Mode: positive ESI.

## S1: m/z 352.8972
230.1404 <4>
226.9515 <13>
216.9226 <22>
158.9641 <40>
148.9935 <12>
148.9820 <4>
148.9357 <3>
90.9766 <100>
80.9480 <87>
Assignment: Likely inorganic or metal-containing ion. RT = 6.9 min

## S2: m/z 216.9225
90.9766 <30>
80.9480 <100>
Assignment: Probably not a sample metabolite as such: salt cluster ion, C2H2O4ClNa4+. RT = 6.9 min

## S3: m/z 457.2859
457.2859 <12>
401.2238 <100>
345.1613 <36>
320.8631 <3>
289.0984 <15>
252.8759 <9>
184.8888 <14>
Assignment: Likely formula C28H41O3P ([M+H]+, ion C28H42O3P+). RT = 7.0 min.
Candidates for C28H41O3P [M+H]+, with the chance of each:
- CC(C)(C)c1cc(C(C)(C)C)c2op(O)oc3c(C(C)(C)C)cc(C(C)(C)C)cc3c2c1 27%
- something else 73%
Peaks:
- 289.0984 = C16H18O3P+
- 345.1613 = C20H26O3P+
- 401.2238 = C24H34O3P+ (C4H8 lost)
- 457.2859 = precursor

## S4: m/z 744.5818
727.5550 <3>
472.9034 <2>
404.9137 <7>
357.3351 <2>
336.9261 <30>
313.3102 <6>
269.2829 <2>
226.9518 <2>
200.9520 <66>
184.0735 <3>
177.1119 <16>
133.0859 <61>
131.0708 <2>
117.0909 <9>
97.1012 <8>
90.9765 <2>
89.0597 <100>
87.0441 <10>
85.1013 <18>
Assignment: [M+NH4]+ of C38H78O12; a weak lead is CCCCCCCCCCCCCCCCOCCOCCOCCOCCOCCOCCOCCOCCOCCOCCOCCO or something close to it. RT = 6.9 min.
Candidates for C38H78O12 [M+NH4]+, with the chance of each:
- CCCCCCCCCCCCCCCCOCCOCCOCCOCCOCCOCCOCCOCCOCCOCCOCCO 35%
- something else 65%
Peaks:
- 85.1013 = C6H13+
- 87.0441 = C4H7O2+
- 89.0597 = C4H9O2+
- 97.1012 = C7H13+
- 117.0909 = C6H13O2+
- 133.0859 = C6H13O3+
- 177.1119 = C8H17O4+
- 313.3102 = C20H41O2+

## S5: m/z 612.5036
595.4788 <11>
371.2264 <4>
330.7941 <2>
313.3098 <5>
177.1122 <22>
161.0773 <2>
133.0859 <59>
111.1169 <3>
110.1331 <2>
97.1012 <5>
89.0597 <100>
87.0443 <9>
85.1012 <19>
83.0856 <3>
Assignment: [M+NH4]+ of C32H66O9; a weak lead is CCCCCCCCCCCCCCCCOCCOCCOCCOCCOCCOCCOCCOCCO or something close to it. Class: Organooxygen compounds. RT = 6.9 min.
Candidates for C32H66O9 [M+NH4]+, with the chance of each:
- CCCCCCCCCCCCCCCCOCCOCCOCCOCCOCCOCCOCCOCCO 54%
- something else 46%
Peaks:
- 85.1012 = C6H13+
- 87.0443 = C4H7O2+
- 97.1012 = C7H13+
- 313.3098 = C20H41O2+
- 371.2264 = C16H35O9+
- 595.4788 = C32H67O9+ (NH3 lost)

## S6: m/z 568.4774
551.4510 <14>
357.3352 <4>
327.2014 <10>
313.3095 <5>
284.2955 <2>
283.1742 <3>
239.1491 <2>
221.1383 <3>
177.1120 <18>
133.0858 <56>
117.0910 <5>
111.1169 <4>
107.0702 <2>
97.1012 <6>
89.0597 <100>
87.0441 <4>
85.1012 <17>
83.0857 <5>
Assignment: [M+NH4]+ of C30H62O8; a weak lead is CCCCCCCCCCCCCCCCOCCOCCOCCOCCOCCOCCOCCO or something close to it. Class: Organooxygen compounds. RT = 6.9 min.
Candidates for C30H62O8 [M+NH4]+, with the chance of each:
- CCCCCCCCCCCCCCCCOCCOCCOCCOCCOCCOCCOCCO 70%
- something else 30%
Peaks:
- 83.0857 = C6H11+
- 85.1012 = C6H13+
- 97.1012 = C7H13+
- 117.0910 = C6H13O2+
- 327.2014 = C14H31O8+
- 551.4510 = C30H63O8+ (NH3 lost)

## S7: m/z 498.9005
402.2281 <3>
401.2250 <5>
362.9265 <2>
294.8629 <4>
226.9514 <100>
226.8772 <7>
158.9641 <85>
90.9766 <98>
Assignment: Probably not a sample metabolite as such: salt cluster ion, C7H3O10F6Na6+. RT = 7.0 min

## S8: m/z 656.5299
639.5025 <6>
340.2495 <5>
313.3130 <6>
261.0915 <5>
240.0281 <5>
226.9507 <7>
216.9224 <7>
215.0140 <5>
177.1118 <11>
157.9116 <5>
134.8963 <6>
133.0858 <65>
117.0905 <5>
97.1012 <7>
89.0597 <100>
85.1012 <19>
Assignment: [M+NH4]+ of C34H70O10; a weak lead is CCCCCCCCCCCCCCCCOCCOCCOCCOCCOCCOCCOCCOCCOCCO or something close to it. Class: Organooxygen compounds. RT = 6.9 min.
Candidates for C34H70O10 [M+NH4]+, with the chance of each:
- CCCCCCCCCCCCCCCCOCCOCCOCCOCCOCCOCCOCCOCCOCCO 65%
- something else 35%
Peaks:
- 85.1012 = C6H13+
- 97.1012 = C7H13+
- 117.0905 = C6H13O2+
- 340.2495 = C19H34NO4+
- 639.5025 = C34H71O10+ (NH3 lost)

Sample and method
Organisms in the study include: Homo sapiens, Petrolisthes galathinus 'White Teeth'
Mass spectrometer: Q Exactive
Preparation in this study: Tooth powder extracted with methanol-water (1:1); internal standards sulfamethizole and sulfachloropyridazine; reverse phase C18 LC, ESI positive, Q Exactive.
Extract: methanol-water (1:1)
Method: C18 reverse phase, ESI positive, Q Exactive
Title: phase2 1000 teeth
Keywords: Teeth, Stains
